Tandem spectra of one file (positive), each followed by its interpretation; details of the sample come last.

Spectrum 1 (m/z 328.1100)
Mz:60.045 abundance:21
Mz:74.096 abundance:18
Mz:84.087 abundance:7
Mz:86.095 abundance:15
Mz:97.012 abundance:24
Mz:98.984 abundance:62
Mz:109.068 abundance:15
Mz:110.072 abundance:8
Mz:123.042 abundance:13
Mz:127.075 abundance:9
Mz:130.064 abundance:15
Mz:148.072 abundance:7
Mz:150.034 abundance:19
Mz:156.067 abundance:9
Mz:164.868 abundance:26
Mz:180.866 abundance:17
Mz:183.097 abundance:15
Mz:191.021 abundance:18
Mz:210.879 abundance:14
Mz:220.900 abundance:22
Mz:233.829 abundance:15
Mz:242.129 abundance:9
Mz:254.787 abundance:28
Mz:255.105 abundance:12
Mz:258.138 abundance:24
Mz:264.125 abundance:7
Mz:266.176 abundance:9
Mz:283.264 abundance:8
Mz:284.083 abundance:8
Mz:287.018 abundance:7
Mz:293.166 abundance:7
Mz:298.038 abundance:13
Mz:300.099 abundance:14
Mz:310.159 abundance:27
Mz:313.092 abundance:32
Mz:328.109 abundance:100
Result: Low-mass fragments fit 74.096 C4H12N+, 60.045 C2H6NO+. No confident formula. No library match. Retention time: 6.7 min.

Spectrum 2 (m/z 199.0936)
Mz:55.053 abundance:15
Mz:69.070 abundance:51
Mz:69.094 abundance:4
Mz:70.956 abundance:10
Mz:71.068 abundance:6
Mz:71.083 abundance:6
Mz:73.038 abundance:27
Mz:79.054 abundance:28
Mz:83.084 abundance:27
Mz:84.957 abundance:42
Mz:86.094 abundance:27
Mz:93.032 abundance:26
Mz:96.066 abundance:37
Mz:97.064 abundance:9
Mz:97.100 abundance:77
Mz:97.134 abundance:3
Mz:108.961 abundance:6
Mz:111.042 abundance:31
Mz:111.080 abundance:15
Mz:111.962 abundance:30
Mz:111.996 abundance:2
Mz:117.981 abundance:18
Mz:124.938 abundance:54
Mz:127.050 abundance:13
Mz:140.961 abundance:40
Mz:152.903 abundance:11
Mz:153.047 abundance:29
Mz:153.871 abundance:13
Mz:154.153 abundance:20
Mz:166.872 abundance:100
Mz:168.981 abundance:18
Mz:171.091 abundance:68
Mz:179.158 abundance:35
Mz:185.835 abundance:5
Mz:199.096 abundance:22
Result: Low-mass fragments fit 83.084 C6H11+, 69.070 C5H9+, 55.053 C4H7+. No confident formula. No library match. Retention time: 6.8 min.

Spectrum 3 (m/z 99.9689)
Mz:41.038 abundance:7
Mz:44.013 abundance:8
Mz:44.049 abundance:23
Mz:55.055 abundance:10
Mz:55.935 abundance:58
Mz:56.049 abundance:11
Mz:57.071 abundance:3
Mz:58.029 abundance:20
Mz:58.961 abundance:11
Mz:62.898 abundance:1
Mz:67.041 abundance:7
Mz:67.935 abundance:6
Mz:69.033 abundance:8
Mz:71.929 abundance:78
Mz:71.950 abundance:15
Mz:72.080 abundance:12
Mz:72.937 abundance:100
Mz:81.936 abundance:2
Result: No confident formula. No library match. Retention time: 7.0 min.

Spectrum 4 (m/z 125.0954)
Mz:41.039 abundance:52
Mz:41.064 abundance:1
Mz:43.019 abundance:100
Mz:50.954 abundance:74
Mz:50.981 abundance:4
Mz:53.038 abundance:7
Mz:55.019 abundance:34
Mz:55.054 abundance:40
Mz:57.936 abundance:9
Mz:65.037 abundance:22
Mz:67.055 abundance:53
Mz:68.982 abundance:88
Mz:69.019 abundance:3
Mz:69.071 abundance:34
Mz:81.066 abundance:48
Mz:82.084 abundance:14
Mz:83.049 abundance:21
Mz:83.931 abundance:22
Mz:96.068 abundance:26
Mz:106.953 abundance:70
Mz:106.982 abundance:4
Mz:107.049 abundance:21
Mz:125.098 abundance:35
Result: Ion formula probably C8H13O+. The call may need more than this one scan. Some main peaks are unassigned, so the spectrum may be mixed. Retention time: 6.9 min.

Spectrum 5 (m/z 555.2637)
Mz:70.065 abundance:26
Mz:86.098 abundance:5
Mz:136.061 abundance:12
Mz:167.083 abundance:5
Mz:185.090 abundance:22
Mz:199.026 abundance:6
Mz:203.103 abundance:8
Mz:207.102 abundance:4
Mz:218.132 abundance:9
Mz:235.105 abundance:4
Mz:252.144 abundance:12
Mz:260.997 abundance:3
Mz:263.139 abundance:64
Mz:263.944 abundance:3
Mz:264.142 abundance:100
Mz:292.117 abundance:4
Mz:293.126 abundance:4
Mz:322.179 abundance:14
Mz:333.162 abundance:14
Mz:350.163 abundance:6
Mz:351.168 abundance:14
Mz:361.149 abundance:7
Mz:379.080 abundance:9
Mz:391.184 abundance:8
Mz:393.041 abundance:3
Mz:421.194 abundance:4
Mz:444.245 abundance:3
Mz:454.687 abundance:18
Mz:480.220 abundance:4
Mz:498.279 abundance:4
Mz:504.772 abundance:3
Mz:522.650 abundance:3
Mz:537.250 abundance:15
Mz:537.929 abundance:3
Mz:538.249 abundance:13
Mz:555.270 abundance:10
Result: Precursor loses H2O to 537.250. Low-mass fragments fit 70.065 C4H8N+. Commonly read as 70.065 (proline immonium), though other structures fit. No confident formula. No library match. Retention time: 6.6 min.

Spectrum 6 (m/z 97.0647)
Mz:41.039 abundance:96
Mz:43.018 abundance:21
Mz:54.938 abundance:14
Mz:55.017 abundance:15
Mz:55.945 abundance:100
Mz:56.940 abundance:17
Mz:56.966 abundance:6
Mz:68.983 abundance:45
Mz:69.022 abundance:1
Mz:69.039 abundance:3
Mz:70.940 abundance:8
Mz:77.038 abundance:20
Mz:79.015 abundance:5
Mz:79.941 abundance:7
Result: C6H9O+; most likely C6H8O as [M+H]+. No structure assigned. Some main peaks are unassigned, so the spectrum may be mixed. Retention time: 6.7 min.

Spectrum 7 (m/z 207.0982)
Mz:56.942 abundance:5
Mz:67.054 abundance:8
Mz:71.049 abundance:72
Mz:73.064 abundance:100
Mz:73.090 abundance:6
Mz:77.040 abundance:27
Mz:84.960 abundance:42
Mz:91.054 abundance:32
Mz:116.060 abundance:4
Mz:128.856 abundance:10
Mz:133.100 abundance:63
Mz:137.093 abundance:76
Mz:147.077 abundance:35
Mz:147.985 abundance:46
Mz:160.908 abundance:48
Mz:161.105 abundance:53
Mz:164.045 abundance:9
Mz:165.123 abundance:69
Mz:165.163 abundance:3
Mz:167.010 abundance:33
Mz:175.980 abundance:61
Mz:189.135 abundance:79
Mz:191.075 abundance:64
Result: Precursor loses C2H4O2 to 147.077. Low-mass fragments fit 67.054 C5H7+. No confident formula. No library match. Retention time: 6.8 min.

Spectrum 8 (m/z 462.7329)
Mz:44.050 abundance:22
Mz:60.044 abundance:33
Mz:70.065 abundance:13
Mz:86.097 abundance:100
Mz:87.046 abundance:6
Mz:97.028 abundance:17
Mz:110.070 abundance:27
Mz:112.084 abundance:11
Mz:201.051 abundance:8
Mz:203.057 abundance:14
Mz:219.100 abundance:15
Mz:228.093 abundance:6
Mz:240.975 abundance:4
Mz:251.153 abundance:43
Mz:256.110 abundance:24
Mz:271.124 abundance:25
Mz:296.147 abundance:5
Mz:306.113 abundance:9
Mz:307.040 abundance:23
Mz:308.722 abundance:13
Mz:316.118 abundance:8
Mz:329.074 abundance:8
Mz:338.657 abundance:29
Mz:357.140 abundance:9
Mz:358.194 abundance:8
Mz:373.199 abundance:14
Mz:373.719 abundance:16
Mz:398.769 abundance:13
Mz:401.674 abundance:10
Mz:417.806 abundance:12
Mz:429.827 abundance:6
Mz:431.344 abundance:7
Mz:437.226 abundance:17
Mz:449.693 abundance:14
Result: Low-mass fragments fit 86.097 C5H12N+, 70.065 C4H8N+, 60.044 C2H6NO+, 44.050 C2H6N+. Commonly read as 86.097 (leucine or isoleucine immonium), though other structures fit. No confident formula. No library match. Retention time: 6.8 min.

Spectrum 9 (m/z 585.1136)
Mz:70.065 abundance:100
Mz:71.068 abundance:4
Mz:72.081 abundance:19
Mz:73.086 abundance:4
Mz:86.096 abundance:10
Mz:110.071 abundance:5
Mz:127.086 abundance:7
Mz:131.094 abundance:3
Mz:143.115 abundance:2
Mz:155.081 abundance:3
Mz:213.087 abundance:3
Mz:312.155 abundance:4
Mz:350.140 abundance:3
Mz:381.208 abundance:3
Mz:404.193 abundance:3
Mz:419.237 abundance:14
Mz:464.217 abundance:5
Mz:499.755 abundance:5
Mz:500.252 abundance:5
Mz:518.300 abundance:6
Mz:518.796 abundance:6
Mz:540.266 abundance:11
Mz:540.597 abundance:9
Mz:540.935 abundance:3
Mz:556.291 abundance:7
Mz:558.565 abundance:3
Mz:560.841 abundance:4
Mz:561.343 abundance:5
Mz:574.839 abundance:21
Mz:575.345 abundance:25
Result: Low-mass fragments fit 86.096 C5H12N+, 72.081 C4H10N+, 70.065 C4H8N+. Commonly read as 70.065 (proline immonium), though other structures fit. No confident formula. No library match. Retention time: 6.7 min.

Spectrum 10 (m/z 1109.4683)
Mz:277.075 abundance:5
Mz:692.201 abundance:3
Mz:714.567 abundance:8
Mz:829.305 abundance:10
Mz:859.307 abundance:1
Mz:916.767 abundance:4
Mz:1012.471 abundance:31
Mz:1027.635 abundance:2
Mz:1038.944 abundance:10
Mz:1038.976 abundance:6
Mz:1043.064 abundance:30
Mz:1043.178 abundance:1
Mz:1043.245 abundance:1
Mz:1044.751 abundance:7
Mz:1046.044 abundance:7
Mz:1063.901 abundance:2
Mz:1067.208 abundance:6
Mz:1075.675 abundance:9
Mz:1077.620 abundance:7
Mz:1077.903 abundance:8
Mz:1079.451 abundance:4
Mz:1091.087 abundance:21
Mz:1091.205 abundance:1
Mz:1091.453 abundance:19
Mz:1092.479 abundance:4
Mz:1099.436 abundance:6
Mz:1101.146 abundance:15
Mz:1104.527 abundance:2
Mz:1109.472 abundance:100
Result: Precursor loses H2O to 1091.453, CH2O to 1079.451. No confident formula. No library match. Retention time: 6.8 min.

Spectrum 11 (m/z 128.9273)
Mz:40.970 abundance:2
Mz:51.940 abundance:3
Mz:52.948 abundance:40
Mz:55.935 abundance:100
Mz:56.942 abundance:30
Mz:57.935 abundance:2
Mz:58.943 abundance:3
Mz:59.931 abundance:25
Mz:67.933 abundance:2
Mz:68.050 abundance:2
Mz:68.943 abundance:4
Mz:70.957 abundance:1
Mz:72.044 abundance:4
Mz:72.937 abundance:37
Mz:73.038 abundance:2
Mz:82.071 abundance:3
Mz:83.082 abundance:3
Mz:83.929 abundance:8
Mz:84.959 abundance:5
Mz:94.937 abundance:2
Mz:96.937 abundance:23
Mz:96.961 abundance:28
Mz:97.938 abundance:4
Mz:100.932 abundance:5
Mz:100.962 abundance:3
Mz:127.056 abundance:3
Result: Reads as inorganic or metal-containing ion. Estimated probability 0.80. Retention time: 6.7 min.

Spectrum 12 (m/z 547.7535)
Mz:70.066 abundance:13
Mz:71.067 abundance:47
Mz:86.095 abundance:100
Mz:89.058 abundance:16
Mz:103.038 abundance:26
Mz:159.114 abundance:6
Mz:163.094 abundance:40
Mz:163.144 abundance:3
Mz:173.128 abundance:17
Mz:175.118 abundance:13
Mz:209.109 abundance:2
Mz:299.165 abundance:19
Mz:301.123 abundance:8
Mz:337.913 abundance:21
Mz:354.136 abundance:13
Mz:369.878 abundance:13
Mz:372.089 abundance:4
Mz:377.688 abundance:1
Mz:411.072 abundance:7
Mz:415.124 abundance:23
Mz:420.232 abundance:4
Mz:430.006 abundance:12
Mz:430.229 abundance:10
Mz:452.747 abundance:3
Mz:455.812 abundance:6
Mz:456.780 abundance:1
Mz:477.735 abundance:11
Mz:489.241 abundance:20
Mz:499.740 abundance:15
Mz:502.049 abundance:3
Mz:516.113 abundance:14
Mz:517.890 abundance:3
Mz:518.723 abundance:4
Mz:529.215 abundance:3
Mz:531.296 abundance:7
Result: Low-mass fragments fit 103.038 C4H7O3+, 89.058 C4H9O2+, 86.095 C5H12N+, 70.066 C4H8N+. Commonly read as 89.058 (polyethylene glycol unit), 86.095 (leucine or isoleucine immonium), though other structures fit. No confident formula. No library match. Retention time: 6.8 min.

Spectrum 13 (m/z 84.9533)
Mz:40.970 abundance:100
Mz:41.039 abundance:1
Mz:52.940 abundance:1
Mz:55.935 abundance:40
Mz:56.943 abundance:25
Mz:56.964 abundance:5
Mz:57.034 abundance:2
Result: Reads as inorganic or metal-containing ion. Estimated probability 0.80. Retention time: 6.9 min.

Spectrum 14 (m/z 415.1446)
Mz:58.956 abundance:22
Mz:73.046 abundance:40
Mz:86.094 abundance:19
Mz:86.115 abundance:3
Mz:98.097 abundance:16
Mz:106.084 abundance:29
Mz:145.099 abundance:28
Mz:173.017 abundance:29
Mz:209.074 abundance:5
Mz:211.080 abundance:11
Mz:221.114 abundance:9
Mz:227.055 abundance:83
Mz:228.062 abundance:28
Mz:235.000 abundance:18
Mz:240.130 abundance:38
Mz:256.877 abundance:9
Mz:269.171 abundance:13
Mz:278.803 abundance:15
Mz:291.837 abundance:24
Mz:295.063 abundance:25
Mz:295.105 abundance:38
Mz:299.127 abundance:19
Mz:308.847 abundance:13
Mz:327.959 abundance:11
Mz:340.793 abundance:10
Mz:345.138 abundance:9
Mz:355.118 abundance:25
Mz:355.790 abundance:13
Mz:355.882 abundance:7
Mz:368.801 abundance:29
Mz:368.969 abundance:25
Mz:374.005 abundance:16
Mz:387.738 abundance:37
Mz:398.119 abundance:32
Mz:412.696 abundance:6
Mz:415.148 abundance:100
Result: flecainide, O=C(NCC1CCCCN1)c1cc(OCC(F)(F)F)ccc1OCC(F)(F)F; C17H20F6N2O3, [M+H]+. No standard was run. Retention time: 6.9 min.

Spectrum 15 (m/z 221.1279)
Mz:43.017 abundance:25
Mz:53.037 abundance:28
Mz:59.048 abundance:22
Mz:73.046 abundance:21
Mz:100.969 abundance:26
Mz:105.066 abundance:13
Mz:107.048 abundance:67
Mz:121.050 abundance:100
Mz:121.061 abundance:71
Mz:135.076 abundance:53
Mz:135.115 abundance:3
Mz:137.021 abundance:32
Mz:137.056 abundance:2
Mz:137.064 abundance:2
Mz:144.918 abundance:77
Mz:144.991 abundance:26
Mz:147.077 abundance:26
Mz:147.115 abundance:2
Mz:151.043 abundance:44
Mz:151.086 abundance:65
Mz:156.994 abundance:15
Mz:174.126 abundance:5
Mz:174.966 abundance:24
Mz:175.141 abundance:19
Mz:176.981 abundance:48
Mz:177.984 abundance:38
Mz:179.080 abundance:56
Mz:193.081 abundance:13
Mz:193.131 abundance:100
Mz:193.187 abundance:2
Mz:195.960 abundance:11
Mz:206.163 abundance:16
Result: Precursor loses C3H6 to 179.080. Low-mass fragments fit 59.048 C3H7O+, 43.017 C2H3O+. No confident formula. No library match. Retention time: 6.7 min.

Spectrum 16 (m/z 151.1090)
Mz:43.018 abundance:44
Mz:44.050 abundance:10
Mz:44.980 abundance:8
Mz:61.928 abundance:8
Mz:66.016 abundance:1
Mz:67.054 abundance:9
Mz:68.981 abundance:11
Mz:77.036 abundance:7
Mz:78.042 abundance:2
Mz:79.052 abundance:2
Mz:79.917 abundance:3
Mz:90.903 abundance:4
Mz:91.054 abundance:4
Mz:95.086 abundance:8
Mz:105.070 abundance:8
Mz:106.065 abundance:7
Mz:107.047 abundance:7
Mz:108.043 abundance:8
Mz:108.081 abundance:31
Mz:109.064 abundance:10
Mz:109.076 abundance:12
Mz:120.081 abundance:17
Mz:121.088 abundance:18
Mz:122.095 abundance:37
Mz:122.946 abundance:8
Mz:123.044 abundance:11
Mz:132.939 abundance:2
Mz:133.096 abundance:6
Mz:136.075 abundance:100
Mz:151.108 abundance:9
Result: Low-mass fragments fit 109.076 C6H9N2+, 108.081 C7H10N+, 106.065 C7H8N+, 105.070 C8H9+, 95.086 C7H11+, 44.050 C2H6N+, 43.018 C2H3O+. No confident formula. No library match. Retention time: 6.9 min.

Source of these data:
Sample origin: Homo sapiens
MS platform: 6545 Q-TOF LC/MS
Study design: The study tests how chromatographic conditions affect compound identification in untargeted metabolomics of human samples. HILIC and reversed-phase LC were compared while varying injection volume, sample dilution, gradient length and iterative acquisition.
Method: reversed-phase LC
Dose: 5 uL injection
Dataset: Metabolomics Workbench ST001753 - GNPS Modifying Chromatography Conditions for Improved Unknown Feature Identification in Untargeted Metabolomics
Tags: GNPS
Accession: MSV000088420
